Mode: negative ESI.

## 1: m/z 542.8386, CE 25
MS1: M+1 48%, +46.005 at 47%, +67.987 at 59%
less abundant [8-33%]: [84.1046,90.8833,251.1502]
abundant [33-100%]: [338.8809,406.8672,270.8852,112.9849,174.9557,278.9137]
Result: Likely inorganic or metal-containing ion. Confidence 0.65. RT = 0.1 min

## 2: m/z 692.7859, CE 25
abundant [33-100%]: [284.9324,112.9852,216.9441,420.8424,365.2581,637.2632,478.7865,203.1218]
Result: Likely inorganic or metal-containing ion. Confidence 0.65. The spectrum may be mixed. RT = 0.3 min

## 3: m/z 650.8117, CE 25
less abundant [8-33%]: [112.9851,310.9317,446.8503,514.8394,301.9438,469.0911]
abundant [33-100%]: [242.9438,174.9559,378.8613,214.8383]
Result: Likely inorganic or metal-containing ion. Confidence 0.80. The spectrum may be mixed. RT = 0.3 min

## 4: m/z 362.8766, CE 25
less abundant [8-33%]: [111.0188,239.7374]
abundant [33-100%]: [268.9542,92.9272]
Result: Likely inorganic or metal-containing ion. Confidence 0.65. RT = 0.8 min

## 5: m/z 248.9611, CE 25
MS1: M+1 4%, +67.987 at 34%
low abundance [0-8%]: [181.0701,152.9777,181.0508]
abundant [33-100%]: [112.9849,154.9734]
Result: Likely inorganic or metal-containing ion. Confidence 0.80. RT = 0.8 min

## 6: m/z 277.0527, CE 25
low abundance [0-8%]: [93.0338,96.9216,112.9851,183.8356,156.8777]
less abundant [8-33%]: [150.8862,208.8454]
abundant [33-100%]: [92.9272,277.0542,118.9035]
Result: Likely inorganic or metal-containing ion. Confidence 0.80. The spectrum may be mixed. RT = 0.8 min

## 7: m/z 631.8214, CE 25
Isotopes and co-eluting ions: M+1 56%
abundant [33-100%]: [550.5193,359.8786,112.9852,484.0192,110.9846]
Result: Likely inorganic or metal-containing ion. Confidence 0.65. RT = 0.2 min

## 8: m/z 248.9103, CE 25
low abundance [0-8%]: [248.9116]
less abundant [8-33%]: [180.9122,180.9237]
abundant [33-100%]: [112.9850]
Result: Likely inorganic or metal-containing ion. Confidence 0.80. The spectrum may be mixed. RT = 0.7 min

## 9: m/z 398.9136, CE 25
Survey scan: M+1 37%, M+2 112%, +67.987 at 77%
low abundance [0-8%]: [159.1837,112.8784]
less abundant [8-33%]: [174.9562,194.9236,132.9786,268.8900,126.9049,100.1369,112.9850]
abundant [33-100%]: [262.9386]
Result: Likely inorganic or metal-containing ion. Confidence 0.80. RT = 0.3 min

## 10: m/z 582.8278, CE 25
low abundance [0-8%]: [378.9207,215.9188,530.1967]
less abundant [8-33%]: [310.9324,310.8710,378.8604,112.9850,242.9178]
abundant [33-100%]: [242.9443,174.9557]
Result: Likely inorganic or metal-containing ion. Confidence 0.80. The spectrum may be mixed. RT = 0.4 min

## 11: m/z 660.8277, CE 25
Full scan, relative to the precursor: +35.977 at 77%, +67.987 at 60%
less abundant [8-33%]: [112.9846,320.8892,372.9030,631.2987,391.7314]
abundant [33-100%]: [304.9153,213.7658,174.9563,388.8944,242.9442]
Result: Likely inorganic or metal-containing ion. Confidence 0.80. RT = 0.4 min

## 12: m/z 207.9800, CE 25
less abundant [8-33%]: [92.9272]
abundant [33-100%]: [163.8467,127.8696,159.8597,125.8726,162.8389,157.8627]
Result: Likely inorganic or metal-containing ion. Confidence 0.65. RT = 0.8 min

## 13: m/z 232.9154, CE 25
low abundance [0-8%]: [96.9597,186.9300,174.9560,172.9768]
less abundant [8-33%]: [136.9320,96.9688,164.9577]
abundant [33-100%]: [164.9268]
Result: Likely inorganic or metal-containing ion. Confidence 0.80. The spectrum may be mixed. RT = 0.4 min

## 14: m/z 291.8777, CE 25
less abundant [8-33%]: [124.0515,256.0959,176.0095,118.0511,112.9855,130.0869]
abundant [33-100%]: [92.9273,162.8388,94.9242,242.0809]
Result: No confident formula. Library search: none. RT = 0.8 min

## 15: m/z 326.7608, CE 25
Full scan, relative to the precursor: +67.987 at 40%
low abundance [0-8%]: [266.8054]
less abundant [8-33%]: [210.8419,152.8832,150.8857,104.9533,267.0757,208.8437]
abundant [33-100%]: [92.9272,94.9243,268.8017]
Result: Likely inorganic or metal-containing ion. Confidence 0.80. RT = 0.8 min

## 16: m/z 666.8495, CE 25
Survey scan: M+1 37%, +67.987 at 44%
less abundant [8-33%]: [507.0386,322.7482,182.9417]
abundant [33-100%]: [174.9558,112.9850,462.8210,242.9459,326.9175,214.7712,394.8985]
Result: Likely inorganic or metal-containing ion. Confidence 0.65. RT = 0.7 min

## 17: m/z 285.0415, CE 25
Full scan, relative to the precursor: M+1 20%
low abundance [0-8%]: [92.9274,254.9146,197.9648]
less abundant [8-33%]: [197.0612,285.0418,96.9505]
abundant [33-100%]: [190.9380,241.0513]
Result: Composition C15H9O6-; not identified further. May be an in-source fragment. RT = 0.8 min

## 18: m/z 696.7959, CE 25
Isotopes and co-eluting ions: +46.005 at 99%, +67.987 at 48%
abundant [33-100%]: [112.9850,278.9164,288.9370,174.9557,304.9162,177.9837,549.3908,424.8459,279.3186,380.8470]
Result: Likely inorganic or metal-containing ion. Confidence 0.80. RT = 0.2 min

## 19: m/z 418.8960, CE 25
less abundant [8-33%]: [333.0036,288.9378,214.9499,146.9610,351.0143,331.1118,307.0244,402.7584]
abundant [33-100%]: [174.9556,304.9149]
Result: Likely inorganic or metal-containing ion. Confidence 0.80. The spectrum may be mixed. RT = 0.7 min

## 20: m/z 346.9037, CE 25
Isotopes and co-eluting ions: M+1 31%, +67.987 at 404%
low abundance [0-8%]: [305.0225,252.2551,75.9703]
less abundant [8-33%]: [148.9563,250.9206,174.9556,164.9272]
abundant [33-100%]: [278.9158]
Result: Likely inorganic or metal-containing ion. Confidence 0.80. RT = 0.4 min

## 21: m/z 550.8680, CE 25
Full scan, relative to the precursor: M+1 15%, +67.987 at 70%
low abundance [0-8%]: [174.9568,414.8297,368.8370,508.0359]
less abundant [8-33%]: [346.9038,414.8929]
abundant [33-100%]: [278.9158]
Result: Likely inorganic or metal-containing ion. Confidence 0.80. RT = 0.2 min

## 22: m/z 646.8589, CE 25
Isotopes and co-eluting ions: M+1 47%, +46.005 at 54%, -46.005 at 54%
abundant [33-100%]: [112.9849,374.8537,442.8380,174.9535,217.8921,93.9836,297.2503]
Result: Likely inorganic or metal-containing ion. Confidence 0.65. RT = 0.6 min

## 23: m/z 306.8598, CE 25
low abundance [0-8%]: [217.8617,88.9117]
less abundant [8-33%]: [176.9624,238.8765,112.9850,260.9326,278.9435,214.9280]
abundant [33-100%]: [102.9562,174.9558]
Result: Likely inorganic or metal-containing ion. Confidence 0.80. The spectrum may be mixed. RT = 0.2 min

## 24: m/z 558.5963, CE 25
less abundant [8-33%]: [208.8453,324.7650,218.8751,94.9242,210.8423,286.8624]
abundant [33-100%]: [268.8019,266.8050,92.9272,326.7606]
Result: Likely inorganic or metal-containing ion. Confidence 0.80. RT = 0.8 min

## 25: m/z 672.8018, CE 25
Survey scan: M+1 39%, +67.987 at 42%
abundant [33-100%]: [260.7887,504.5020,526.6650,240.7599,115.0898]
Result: Likely inorganic or metal-containing ion. Confidence 0.65. RT = 0.8 min

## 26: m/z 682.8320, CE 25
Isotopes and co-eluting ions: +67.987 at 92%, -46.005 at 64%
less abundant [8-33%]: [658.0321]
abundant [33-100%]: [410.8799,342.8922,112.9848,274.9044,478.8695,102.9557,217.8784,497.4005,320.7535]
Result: Likely inorganic or metal-containing ion. Confidence 0.80. RT = 0.5 min

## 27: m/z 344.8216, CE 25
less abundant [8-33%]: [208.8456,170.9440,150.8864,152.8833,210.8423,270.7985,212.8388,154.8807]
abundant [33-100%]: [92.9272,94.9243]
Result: Likely inorganic or metal-containing ion. Confidence 0.65. The spectrum may be mixed. RT = 0.8 min

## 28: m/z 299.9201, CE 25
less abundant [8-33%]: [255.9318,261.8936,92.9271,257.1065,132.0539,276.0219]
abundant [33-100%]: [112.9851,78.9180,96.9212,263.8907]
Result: Likely inorganic or metal-containing ion. Confidence 0.65. RT = 0.8 min

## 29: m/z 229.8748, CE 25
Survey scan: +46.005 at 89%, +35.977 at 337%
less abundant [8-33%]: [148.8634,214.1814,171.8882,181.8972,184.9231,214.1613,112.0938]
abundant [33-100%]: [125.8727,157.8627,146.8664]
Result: Likely inorganic or metal-containing ion. Confidence 0.65. RT = 0.8 min

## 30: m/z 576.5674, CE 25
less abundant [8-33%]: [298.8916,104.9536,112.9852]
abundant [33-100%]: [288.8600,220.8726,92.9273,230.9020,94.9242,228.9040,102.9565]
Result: Likely inorganic or metal-containing ion. Confidence 0.65. RT = 0.8 min

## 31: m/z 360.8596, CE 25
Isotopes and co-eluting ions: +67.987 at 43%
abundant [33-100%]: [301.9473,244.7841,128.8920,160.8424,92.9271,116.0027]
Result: Likely inorganic or metal-containing ion. Confidence 0.65. RT = 0.8 min

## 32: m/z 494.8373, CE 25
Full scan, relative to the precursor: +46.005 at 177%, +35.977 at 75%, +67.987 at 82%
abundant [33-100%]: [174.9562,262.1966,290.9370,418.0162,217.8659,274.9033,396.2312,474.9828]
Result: Likely inorganic or metal-containing ion. Confidence 0.65. RT = 0.4 min

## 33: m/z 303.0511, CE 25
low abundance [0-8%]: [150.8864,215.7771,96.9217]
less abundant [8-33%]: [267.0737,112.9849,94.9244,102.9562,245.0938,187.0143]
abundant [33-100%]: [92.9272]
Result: Likely inorganic or metal-containing ion. Confidence 0.80. RT = 0.8 min

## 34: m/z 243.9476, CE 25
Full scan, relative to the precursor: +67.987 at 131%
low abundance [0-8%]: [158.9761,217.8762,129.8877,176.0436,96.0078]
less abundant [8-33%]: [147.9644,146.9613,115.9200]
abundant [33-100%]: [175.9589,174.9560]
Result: Likely inorganic or metal-containing ion. Confidence 0.80. RT = 0.4 min

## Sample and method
Organism: Homo sapiens
Mass spectrometer: ABI Sciex 6600 TripleTOF
Sample metadata: strain: PLC/PRF/5 (PLC) hepatocellular carcinoma cell line; material: Cultured cells; genotype: wild type; chromatography: HILIC; ACQUITY UPLC BEH Amide (100 x 2.1mm,1.7um)
Data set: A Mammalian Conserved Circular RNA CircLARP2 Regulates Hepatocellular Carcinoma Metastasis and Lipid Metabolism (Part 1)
